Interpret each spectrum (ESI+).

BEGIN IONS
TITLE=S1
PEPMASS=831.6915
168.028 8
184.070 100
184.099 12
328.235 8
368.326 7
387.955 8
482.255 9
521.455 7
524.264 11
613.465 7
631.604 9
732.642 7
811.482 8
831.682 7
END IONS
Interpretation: Best ion formula, uncertain: C47H96N2O7P+. A better scan would help confirm this. RT = 7.0 min

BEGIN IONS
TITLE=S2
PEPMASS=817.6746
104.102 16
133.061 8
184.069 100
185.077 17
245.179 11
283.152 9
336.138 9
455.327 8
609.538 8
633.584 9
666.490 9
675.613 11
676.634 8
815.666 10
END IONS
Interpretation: Best ion formula, uncertain: C46H94N2O7P+. A better scan would help confirm this. RT = 7.0 min

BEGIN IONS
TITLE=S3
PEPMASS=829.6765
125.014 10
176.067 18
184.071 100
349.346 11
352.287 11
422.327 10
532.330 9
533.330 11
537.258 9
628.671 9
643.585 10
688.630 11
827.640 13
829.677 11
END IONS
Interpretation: Best ion formula, uncertain: C47H94N2O7P+. A better scan would help confirm this. (p = 0.72). RT = 7.0 min

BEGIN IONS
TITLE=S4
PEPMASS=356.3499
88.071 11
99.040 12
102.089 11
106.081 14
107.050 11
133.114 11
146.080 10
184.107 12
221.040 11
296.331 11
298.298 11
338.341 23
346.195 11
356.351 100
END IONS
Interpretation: Best ion formula, uncertain: C22H46NO2+. A better scan would help confirm this. RT = 7.1 min

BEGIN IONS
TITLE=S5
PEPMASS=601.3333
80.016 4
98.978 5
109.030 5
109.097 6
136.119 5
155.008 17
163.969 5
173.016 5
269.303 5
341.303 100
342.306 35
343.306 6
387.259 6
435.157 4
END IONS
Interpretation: Tentatively the lipid LPI 18:0 (C27H53O12P, [M+H]+). A better scan would help confirm this. (p = 0.53). RT = 7.1 min

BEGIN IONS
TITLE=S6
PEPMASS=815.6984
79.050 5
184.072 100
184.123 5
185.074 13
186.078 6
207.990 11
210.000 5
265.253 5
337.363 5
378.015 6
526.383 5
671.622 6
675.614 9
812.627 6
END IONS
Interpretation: Likely the lipid SM 42:1;O2 (C47H95N2O6P, [M+H]+). (p = 0.75). RT = 7.2 min

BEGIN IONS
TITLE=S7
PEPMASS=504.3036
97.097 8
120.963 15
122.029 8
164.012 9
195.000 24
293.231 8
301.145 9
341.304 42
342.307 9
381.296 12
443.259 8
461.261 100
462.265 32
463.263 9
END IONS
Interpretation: Likely the lipid LPE 18:0 (C23H48NO7P, [M+Na]+). (p = 0.75). RT = 7.3 min

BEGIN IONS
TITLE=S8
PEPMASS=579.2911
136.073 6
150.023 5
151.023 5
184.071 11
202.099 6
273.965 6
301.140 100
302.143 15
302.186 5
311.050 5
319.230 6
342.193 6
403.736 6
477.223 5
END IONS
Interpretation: Best ion formula, uncertain: C32H44NaO8+. A better scan would help confirm this. (p = 0.70). RT = 7.4 min

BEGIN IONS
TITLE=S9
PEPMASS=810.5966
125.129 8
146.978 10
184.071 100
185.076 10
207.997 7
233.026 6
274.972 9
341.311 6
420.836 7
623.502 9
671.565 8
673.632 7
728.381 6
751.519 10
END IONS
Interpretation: Mass differences fit C3H9N to 751.519. The ion is C46H85NO8P+. A better scan would help confirm this. RT = 7.5 min

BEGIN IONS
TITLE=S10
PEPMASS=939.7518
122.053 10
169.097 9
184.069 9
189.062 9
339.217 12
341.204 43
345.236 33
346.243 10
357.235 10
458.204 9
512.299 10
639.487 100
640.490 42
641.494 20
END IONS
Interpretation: Tentatively the lipid PC 46:4 (C54H100NO8P, [M+NH4]+). (p = 0.65). RT = 7.6 min

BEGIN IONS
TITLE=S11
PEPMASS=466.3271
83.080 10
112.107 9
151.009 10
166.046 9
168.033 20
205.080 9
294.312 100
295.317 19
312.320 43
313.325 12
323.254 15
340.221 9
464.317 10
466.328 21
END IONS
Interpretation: Tentatively the lipid LPE O-18:1 (C23H48NO6P, [M+H]+). (p = 0.58). RT = 7.6 min

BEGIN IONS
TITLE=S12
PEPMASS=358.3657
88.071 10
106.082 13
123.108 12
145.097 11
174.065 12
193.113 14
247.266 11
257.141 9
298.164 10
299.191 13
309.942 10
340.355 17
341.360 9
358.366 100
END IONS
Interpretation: Mass differences fit H2O to 340.355. Best ion formula, uncertain: C22H48NO2+. A better scan would help confirm this. RT = 7.6 min

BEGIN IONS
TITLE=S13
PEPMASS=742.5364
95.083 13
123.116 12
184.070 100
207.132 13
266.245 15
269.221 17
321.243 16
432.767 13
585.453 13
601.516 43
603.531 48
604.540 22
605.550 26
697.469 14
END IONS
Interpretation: Mass differences fit C2H8NO4P to 601.516. The ion is C41H77NO8P+. RT = 7.9 min

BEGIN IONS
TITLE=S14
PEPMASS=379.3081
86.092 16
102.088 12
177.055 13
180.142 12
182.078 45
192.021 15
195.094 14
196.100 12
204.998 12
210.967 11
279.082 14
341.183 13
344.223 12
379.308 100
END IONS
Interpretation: Best ion formula, uncertain: C24H40N2Na+. A better scan would help confirm this. Some main peaks are unassigned, so the spectrum may be mixed. RT = 7.9 min

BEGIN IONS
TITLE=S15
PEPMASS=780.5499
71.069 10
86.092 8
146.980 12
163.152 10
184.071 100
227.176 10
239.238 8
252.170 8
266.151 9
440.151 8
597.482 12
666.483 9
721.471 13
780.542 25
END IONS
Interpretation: Mass differences fit C3H9N to 721.471. Likely formula C44H78NO8P ([M+H]+, ion C44H79NO8P+). Class: Glycerophospholipids. (p = 0.84). RT = 8.0 min

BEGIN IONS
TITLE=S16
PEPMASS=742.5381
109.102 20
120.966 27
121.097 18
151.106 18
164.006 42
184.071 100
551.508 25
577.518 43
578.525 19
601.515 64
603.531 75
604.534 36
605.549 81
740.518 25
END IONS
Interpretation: Mass differences fit C2H8NO4P to 601.515. Best ion formula, uncertain: C41H77NO8P+. (p = 0.84). RT = 8.3 min

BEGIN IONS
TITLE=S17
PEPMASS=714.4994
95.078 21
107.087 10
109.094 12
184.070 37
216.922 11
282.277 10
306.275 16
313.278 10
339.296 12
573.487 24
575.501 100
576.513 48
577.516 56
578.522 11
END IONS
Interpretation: Best ion formula, uncertain: C39H73NO8P+. A better scan would help confirm this. (p = 0.82). RT = 8.3 min

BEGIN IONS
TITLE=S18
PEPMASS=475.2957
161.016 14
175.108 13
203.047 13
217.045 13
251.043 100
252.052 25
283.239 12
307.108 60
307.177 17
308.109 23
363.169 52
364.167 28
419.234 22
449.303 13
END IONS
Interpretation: Mass differences fit C4H8 to 419.234. Best ion formula, uncertain: C28H44O4P+. A better scan would help confirm this. Some main peaks are unassigned, so the spectrum may be mixed. RT = 8.3 min

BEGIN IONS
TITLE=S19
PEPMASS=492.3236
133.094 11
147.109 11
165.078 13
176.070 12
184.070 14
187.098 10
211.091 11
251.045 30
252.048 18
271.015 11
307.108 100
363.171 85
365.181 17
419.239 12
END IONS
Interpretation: Best ion formula, uncertain: C28H47NO4P+. Another ion of the same compound would help confirm this. (p = 0.59). RT = 8.3 min

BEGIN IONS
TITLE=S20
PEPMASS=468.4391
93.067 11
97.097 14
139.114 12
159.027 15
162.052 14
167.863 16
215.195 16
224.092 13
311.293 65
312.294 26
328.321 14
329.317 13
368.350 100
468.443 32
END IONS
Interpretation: Best ion formula, uncertain: C29H58NO3+. RT = 8.5 min

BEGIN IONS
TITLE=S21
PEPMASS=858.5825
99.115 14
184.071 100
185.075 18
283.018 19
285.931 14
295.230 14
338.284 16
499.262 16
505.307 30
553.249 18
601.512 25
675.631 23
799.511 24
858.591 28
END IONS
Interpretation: Mass differences fit C3H9N to 799.511. Best ion formula, uncertain: C46H85NO11P+. A better scan would help confirm this. (p = 0.74). RT = 8.6 min

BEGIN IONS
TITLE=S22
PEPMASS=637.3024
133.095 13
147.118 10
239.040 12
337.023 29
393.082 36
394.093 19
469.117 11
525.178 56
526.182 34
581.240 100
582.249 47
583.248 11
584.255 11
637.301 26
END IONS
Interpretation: Mass differences fit C4H8 to 581.240. Best ion formula, uncertain: C33H51O8P2+. (p = 0.58). RT = 8.6 min.
Possible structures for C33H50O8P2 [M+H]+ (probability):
CC(C)(C)c1ccc(OP2(=O)OCC3(CO2)COP(=O)(Oc2ccc(C(C)(C)C)cc2C(C)(C)C)OC3)c(C(C)(C)C)c1: 47%
other: 53%

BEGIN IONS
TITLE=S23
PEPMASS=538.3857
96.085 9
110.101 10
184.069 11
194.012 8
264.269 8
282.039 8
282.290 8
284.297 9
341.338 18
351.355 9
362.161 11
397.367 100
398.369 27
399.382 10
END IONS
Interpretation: Mass differences fit C2H8NO4P to 397.367. Best ion formula, uncertain: C27H57NO7P+. Class: Glycerophospholipids. (p = 0.84). RT = 8.7 min

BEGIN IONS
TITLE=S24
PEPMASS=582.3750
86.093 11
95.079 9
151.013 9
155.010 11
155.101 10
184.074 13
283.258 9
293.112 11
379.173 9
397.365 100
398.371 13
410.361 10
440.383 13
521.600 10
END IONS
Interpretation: Tentatively the lipid PS O-22:0 (C28H56NO9P, [M+H]+). (p = 0.58). RT = 8.8 min

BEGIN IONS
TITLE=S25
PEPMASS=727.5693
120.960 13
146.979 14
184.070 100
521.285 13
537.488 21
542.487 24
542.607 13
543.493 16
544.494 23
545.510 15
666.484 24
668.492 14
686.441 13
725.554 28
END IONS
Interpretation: Mass differences fit C3H9N to 668.492. Best ion formula, uncertain: C41H80N2O6P+. A better scan would help confirm this. RT = 8.9 min

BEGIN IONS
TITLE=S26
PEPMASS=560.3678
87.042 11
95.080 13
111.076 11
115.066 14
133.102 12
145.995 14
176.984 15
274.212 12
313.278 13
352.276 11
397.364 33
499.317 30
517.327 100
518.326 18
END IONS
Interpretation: Likely the lipid LPE 22:0 (C27H56NO7P, [M+Na]+). (p = 0.75). RT = 8.9 min

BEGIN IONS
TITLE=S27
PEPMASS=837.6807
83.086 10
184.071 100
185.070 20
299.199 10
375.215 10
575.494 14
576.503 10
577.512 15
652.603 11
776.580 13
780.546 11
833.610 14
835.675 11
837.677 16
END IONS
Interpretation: Best ion formula, uncertain: C49H94N2O6P+. A better scan would help confirm this. RT = 8.9 min

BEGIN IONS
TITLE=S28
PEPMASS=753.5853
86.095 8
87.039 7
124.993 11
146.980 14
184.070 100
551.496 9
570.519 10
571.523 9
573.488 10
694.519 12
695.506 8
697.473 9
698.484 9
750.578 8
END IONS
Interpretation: Best ion formula, uncertain: C43H82N2O6P+. A better scan would help confirm this. RT = 9.3 min

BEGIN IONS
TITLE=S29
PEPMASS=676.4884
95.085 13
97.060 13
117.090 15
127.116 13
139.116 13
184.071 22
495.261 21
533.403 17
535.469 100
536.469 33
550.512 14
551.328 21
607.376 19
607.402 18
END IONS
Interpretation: Mass differences fit C2H8NO4P to 535.469. Best ion formula, uncertain: C36H71NO8P+. Class: Glycerophospholipids. (p = 0.75). RT = 9.4 min

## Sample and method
Source given for the study: Homo sapiens
MS platform: maXis
Preparation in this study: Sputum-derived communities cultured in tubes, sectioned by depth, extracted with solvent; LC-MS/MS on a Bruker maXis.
Sample: material: sputum culture section
Data set: 3D WinCF Tubes
Tags: cystic fibrosis
Repository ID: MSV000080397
